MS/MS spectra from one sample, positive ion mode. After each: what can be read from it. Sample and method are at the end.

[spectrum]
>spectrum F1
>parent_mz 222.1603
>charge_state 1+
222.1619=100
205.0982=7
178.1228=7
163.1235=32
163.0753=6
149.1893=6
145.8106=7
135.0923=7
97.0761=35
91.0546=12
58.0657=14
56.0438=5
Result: Tentative composition C12H20N3O+. Eluted at 116 s.
Peak assignments: 58.0657 C3H8N+ (C9H12N2O lost); 91.0546 C7H7+ (C5H13N3O lost); 97.0761 C5H9N2+ (C7H11NO lost); 135.0923 C8H11N2+ (C4H9NO lost); 163.1235 C10H15N2+ (C2H5NO lost); 178.1228 C11H16NO+ (CH4N2 lost); 222.1619 C12H20N3O+ (precursor)

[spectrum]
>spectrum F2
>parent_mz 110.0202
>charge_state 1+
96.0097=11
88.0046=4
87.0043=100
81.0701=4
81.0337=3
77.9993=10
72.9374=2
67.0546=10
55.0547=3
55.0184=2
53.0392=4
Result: Likely magnesium adduct ion: MgC2H4N3O+. A better scan would help confirm this. Eluted at 118 s.

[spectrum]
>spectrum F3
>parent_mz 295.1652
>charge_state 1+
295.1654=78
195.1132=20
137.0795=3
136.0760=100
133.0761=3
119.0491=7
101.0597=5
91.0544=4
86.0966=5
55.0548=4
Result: [M+H]+ of C15H22N2O4; probably H-Tyr-Leu-OH, CC(C)CC(NC(=O)C(N)Cc1ccc(O)cc1)C(=O)O or a near isomer. Eluted at 119 s.
Structure candidates for C15H22N2O4 [M+H]+, most likely first: H-Tyr-Ile-OH, CCC(C)C(NC(=O)C(N)Cc1ccc(O)cc1)C(=O)O: 0.15; H-Tyr-Leu-OH, CC(C)CC(NC(=O)C(N)Cc1ccc(O)cc1)C(=O)O: 0.09; none of these: 0.76
Peak assignments: 55.0548 C4H7+; 86.0966 C5H12N+; 91.0544 C7H7+; 101.0597 C5H9O2+ (C10H14N2O2 lost); 119.0491 C8H7O+ (C7H16N2O3 lost); 136.0760 C8H10NO+ (C7H13NO3 lost); 195.1132 C10H15N2O2+ (C5H8O2 lost); 295.1654 C15H23N2O4+ (precursor)

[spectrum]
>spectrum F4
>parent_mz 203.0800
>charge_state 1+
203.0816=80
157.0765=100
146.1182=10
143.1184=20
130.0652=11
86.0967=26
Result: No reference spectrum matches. Formula: undetermined. Low-mass fragments fit 157.0765 C10H9N2+, 130.0652 C9H8N+. Eluted at 119 s.

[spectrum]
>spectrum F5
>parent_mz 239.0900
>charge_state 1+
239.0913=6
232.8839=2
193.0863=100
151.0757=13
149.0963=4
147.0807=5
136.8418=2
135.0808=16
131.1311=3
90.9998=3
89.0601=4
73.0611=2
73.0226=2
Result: Ion C12H15O5+, likely [M+H]+ of C12H14O5; structure open. Eluted at 120 s.
Peak assignments: 89.0601 C4H9O2+ (C8H6O3 lost); 135.0808 C9H11O+ (C3H4O4 lost); 147.0807 C10H11O+ (C2H4O4 lost); 151.0757 C9H11O2+ (C3H4O3 lost); 193.0863 C11H13O3+ (CH2O2 lost); 239.0913 C12H15O5+ (precursor)

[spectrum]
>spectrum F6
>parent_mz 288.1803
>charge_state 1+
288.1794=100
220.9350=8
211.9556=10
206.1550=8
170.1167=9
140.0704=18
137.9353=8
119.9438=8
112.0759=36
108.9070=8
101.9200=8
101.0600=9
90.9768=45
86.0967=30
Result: The ion is C14H26NO5+. A better scan would help confirm this. Eluted at 123 s.

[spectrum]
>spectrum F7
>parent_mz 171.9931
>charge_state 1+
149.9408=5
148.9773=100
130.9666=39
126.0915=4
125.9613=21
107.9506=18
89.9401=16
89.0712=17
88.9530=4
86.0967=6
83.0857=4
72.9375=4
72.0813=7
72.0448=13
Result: Reads as inorganic or metal-containing ion. Eluted at 125 s.

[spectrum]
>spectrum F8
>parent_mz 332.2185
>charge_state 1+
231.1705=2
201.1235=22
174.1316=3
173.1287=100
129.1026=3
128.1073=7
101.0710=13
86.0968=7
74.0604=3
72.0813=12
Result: Ion C15H30N3O5+, likely [M+H]+ of C15H29N3O5; structure open. Class: Carboxylic acids and derivatives. Eluted at 125 s.
Structure candidates for C15H29N3O5 [M+H]+, most likely first: Thr-Val-Leu, CC(C)CC(NC(=O)C(NC(=O)C(N)C(C)O)C(C)C)C(=O)O: 0.21; Thr-Val-Ile, CCC(C)C(NC(=O)C(NC(=O)C(N)C(C)O)C(C)C)C(=O)O: 0.09; none of these: 0.70
Peak assignments: 72.0813 C4H10N+; 86.0968 C5H12N+; 101.0710 C4H9N2O+; 128.1073 C7H14NO+; 173.1287 C8H17N2O2+ (C7H13NO3 lost); 201.1235 C9H17N2O3+ (C6H13NO2 lost)

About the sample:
Organism or sample type: Rattus norvegicus
Acquired on: Q Exactive
Preparation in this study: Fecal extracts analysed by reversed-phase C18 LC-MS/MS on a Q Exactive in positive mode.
Run details: setting: normal light-dark cycle; treatment: prebiotic diet; material: feces
Study: ONR Primary - Rat - fecal
Keywords: ONR, Stool, metabolomics, sleep, GNPS
